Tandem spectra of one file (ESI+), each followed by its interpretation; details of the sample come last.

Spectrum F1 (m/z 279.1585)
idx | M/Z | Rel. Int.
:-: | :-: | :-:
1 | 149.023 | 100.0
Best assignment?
Ion C16H23O4+, likely [M+H]+ of C16H22O4; structure open. Class: Benzene and substituted derivatives. Retention 4.1 min.
Candidates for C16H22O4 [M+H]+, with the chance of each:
  Dibutyl phthalate, CCCCOC(=O)c1ccccc1C(=O)OCCCC (0.09)
  Diisobutyl phthalate, CC(C)COC(=O)c1ccccc1C(=O)OCC(C)C (0.08)
  Octyl hydrogen phthalate, CCCCCCCCOC(=O)c1ccccc1C(=O)O (0.07)
  none of these (0.76)

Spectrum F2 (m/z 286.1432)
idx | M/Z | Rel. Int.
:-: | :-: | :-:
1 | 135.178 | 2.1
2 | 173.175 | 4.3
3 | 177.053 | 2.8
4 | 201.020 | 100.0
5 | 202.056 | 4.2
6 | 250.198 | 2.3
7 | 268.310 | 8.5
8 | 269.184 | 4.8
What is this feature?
Ion formula probably C17H20NO3+. This scan alone may not settle the call. Some main peaks are unassigned, so the spectrum may be mixed. Retention 4.2 min.

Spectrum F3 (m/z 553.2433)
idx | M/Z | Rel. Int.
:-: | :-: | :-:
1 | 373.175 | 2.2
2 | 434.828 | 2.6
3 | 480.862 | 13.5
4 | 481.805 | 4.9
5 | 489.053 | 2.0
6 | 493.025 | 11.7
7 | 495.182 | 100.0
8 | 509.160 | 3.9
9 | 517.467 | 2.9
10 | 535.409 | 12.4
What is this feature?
Ion formula probably C32H33N4O5+. This ion alone may not settle the call. Retention 4.2 min.

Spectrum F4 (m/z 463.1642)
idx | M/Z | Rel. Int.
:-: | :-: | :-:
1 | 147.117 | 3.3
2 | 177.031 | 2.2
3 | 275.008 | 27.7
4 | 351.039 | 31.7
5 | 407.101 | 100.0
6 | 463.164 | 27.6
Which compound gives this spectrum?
Mass differences fit C4H8 to 407.101. Tentative formulas, best first: C26H24FN2O5+, score 0.24. Retention 4.3 min.

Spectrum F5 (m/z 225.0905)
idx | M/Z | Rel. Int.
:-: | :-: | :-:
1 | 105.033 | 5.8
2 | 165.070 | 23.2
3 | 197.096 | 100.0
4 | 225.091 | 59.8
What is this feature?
Mass differences fit CO to 197.096, C2H4O2 to 165.070. Assigned ions: 197.096 C14H13O+, 165.070 C13H9+. Tentatively methyl 2-hydroxy-2,2-diphenylacetate, COC(=O)C(O)(c1ccccc1)c1ccccc1 (C15H14O3, [M+H-H2O]+). Retention 4.3 min.
Candidates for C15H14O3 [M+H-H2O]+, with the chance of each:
  methyl 2-hydroxy-2,2-diphenylacetate, COC(=O)C(O)(c1ccccc1)c1ccccc1 (0.69)
  none of these (0.31)

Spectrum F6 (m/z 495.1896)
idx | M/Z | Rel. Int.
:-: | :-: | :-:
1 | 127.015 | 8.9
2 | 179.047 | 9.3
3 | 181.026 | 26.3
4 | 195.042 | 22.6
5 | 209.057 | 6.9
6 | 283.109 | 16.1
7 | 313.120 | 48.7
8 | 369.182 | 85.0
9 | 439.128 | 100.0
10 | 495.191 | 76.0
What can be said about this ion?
Mass differences fit C4H8 to 439.128. Tentative formulas, best first: C21H37O9P2+, score 0.75. The first would be C21H36O9P2 as [M+H]+. Assuming C21H37O9P2+: assigned ions: 439.128 C17H29O9P2+, 369.182 C19H30O5P+, 313.120 C15H22O5P+, 181.026 C5H10O5P+. Retention 4.4 min.

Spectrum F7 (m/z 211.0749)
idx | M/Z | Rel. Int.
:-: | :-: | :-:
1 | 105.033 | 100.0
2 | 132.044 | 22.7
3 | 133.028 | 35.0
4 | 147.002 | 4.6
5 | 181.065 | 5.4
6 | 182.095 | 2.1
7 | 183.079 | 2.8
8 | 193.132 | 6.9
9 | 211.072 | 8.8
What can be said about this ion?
Mass differences fit C6H6 to 133.028. Fragment formulas: 181.065 C13H9O+, 133.028 C8H5O2+, 105.033 C7H5O+. Ion formula probably C14H11O2+. Retention 4.4 min.
Candidates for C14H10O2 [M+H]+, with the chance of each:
  Benzil, O=C(C(=O)c1ccccc1)c1ccccc1 (0.23)
  9,10-Dihydroxyanthracene, Oc1c2ccccc2c(O)c2ccccc12 (0.04)
  none of these (0.73)

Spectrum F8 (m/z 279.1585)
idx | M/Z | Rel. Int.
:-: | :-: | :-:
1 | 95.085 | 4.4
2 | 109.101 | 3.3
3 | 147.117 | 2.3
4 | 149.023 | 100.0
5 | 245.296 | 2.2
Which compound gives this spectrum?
Assigned ions: 149.023 C8H5O3+, 95.085 C7H11+. [M+H]+ of C16H22O4; a weak lead is Dibutyl phthalate, CCCCOC(=O)c1ccccc1C(=O)OCCCC or something close to it. Class: Benzene and substituted derivatives. Retention 4.5 min.
Candidates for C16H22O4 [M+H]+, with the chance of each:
  Dibutyl phthalate, CCCCOC(=O)c1ccccc1C(=O)OCCCC (0.51)
  Diisobutyl phthalate, CC(C)COC(=O)c1ccccc1C(=O)OCC(C)C (0.07)
  MEHP, CCCCC(CC)COC(=O)c1ccccc1C(=O)O (0.05)
  none of these (0.37)

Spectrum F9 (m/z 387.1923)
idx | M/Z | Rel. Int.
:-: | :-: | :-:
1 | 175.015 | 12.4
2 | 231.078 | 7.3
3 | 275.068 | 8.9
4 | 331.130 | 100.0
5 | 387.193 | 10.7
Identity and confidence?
Mass differences fit C4H8 to 331.130. Tentative formulas, best first: C19H32O6P+, score 0.24. Retention 4.6 min.

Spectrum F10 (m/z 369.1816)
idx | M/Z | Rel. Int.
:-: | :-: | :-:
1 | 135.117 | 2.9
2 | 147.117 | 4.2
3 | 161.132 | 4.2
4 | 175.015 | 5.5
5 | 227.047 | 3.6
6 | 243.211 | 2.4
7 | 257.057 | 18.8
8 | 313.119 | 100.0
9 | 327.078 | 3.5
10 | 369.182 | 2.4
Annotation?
Mass differences fit C4H8 to 313.119. Ion formula probably C21H25N2O4+. This scan alone may not settle the call. Retention 4.9 min.

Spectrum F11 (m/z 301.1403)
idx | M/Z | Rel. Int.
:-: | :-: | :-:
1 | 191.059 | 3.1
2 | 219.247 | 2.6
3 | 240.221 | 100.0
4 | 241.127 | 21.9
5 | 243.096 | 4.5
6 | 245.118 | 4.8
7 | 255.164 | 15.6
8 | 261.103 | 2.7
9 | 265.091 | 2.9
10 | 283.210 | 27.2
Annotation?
Composition C16H22NaO4+; not identified further. This ion alone may not settle the call. Retention 4.9 min.

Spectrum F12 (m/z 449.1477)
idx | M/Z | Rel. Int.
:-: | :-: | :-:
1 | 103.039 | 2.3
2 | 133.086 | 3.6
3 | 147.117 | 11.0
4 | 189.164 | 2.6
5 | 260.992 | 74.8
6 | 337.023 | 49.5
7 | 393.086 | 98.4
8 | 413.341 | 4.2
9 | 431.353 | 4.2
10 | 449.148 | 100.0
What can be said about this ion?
Mass differences fit C4H8 to 393.086. Tentative formulas, best first: C20H25N4O6S+, score 0.61. The first would be C20H24N4O6S as [M+H]+. Assuming C20H25N4O6S+: assigned ions: 393.086 C16H17N4O6S+, 337.023 C12H9N4O6S+, 260.992 C6H5N4O6S+, 147.117 C11H15+. Retention 4.9 min.

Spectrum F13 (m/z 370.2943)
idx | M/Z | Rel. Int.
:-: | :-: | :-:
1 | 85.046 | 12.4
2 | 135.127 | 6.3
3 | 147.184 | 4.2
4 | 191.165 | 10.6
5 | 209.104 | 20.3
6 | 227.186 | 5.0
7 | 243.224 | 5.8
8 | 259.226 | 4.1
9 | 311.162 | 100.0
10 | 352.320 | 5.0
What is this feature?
Composition C21H40NO4+; not identified further. This scan alone may not settle the call. Some main peaks are unassigned, so the spectrum may be mixed. Retention 5.1 min.

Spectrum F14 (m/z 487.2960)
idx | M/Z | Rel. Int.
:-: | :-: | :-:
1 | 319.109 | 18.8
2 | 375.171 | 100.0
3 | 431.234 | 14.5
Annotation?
Mass differences fit C4H8 to 431.234. Peaks explained: 431.234 C25H36O4P+, 375.171 C21H28O4P+, 319.109 C17H20O4P+. Tentatively CC(C)(C)c1cc2c(c(C(C)(C)C)c1)OP(=O)(O)Oc1c(cc(C(C)(C)C)cc1C(C)(C)C)C2 (C29H43O4P, [M+H]+). Class: Organic phosphoric acids and derivatives. Retention 5.2 min.
Candidates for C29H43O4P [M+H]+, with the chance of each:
  CC(C)(C)c1cc2c(c(C(C)(C)C)c1)OP(=O)(O)Oc1c(cc(C(C)(C)C)cc1C(C)(C)C)C2 (0.53)
  CC(C)(C)c1ccc2c(C(C)(C)C)c1Cc1c(C(C)(C)C)ccc(c1C(C)(C)C)OP(=O)(O)O2 (0.04)
  COP1(=O)Oc2c(cc(C(C)(C)C)cc2C(C)(C)C)-c2cc(C(C)(C)C)cc(C(C)(C)C)c2O1 (0.04)
  CC(C)(C)c1cc2c(c(C(C)(C)C)c1)Cc1c(cc(C(C)(C)C)cc1C(C)(C)C)OP(=O)(O)O2 (0.04)
  none of these (0.35)

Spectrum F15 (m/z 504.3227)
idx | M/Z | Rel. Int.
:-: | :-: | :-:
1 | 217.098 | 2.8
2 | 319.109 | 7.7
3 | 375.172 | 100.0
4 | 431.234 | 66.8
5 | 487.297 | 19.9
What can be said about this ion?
Mass differences fit NH3 to 487.297. Fragments: 487.297 C29H44O4P+, 431.234 C25H36O4P+, 375.172 C21H28O4P+, 319.109 C17H20O4P+. Ion formula probably C29H47NO4P+. Retention 5.3 min.
Candidates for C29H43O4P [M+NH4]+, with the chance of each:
  CC(C)(C)c1cc2c(c(C(C)(C)C)c1)OP(=O)(O)Oc1c(cc(C(C)(C)C)cc1C(C)(C)C)C2 (0.47)
  none of these (0.53)

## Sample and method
Mass spectrometer: LTQ Velos ETD
Run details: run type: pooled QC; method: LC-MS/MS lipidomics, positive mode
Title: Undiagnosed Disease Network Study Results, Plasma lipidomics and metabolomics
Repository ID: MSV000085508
